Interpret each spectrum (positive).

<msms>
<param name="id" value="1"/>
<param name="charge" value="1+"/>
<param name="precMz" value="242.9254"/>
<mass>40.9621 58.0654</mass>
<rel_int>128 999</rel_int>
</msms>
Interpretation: Reads as inorganic or metal-containing ion. This scan alone may not settle the call. Eluted at 1.5 min.

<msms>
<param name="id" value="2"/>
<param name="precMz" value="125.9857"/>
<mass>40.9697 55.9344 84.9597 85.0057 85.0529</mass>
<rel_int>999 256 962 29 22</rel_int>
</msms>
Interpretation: Reads as inorganic or metal-containing ion. Eluted at 1.4 min.

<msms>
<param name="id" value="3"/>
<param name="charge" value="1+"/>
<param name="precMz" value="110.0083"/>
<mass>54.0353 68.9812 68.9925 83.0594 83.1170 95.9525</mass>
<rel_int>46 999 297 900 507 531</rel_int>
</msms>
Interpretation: Tentative composition CH4NO5+. This scan alone may not settle the call. Much of the strong signal is not assigned to this ion. Eluted at 1.4 min.

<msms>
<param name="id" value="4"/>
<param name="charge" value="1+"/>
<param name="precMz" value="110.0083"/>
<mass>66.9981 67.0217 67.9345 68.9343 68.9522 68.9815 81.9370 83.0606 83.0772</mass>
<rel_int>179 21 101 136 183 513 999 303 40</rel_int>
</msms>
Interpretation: Tentative composition CH4NO5+. This scan alone may not settle the call. Much of the strong signal is not assigned to this ion. Eluted at 1.4 min.

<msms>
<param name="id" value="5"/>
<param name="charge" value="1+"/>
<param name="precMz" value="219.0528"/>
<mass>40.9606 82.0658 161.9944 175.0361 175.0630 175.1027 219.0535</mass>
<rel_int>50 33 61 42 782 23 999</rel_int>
<ion>"" "C5H8N+" "C5H5ClNO3+ (loss of C3H7N)" "" "C7H12ClN2O+ (loss of CO2)" "" "C8H12ClN2O3+ (precursor)"</ion>
</msms>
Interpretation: Tentative composition C8H12ClN2O3+. Eluted at 1.5 min.

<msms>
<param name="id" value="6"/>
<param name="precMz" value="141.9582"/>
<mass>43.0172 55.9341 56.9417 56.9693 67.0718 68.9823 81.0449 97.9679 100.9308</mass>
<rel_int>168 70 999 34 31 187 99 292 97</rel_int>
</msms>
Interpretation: Reads as inorganic or metal-containing ion. Eluted at 1.4 min.

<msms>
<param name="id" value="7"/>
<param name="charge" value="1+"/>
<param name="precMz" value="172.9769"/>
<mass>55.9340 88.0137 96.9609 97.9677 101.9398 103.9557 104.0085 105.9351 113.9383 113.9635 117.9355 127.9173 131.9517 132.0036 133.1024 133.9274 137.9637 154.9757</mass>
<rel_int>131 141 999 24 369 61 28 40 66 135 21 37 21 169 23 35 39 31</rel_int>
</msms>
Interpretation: Reads as inorganic or metal-containing ion. Eluted at 1.4 min.

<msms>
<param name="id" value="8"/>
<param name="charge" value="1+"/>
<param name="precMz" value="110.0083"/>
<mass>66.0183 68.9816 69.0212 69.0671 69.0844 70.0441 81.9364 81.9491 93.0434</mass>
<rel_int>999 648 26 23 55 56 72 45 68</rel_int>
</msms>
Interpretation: Tentative composition CH4NO5+. Eluted at 1.4 min.

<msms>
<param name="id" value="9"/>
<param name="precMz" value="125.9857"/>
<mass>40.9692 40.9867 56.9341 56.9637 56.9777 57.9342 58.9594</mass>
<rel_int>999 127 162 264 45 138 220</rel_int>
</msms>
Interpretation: Reads as inorganic or metal-containing ion. Eluted at 1.4 min.

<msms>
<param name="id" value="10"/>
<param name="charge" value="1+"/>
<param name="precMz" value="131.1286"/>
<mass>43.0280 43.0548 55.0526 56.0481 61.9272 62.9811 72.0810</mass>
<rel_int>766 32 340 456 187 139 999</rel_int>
<ion>"" "" "" "" "" "" "C4H10N+ (*CCCCN)"</ion>
</msms>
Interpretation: Likely Agmatine, N=C(N)NCCCCN (C5H14N4, [M+H]+). Class: Organonitrogen compounds. This scan alone may not settle the call. Eluted at 1.4 min.
Candidates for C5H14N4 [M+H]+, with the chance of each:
- Agmatine, N=C(N)NCCCCN, p=0.87
- not listed, p=0.13

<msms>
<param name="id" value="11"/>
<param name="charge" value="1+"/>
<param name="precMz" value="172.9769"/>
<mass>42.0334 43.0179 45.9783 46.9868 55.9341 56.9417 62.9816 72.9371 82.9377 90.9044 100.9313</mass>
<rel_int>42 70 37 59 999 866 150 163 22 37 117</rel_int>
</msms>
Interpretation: Reads as inorganic or metal-containing ion. Eluted at 1.4 min.

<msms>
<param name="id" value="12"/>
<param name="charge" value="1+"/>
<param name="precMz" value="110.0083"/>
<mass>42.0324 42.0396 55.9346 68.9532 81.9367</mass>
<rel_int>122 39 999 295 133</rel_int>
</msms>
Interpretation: Reads as inorganic or metal-containing ion. Eluted at 1.4 min.

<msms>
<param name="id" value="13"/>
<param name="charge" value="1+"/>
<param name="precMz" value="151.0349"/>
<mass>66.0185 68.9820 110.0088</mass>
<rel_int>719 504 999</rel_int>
<ion>"" "" "CH4NO5+ (loss of C2H3N)"</ion>
</msms>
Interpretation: Tentative composition C3H7N2O5+. Another ion of the same compound would help confirm this. Eluted at 1.4 min.

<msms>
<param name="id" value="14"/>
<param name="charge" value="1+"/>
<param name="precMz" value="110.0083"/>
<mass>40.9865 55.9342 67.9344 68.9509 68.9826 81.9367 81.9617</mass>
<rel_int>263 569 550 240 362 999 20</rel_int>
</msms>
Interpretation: Reads as inorganic or metal-containing ion. This scan alone may not settle the call. Eluted at 1.3 min.

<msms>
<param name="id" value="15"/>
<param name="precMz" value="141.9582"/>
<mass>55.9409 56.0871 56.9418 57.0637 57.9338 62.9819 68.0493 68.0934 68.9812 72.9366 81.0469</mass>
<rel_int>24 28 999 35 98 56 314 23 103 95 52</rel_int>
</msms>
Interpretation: Reads as inorganic or metal-containing ion. Eluted at 1.4 min.

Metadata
Species: Aspergillus section Flavi
MS platform: Agilent Quadrupole Time-of-Flight LC/MS
Preparation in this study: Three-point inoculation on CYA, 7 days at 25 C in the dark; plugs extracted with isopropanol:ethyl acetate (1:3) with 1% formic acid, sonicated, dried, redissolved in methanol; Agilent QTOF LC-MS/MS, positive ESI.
Medium: Czapek yeast agar (CYA)
Time: 7 days
Extract: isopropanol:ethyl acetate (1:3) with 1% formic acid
Material: agar culture plugs
Study: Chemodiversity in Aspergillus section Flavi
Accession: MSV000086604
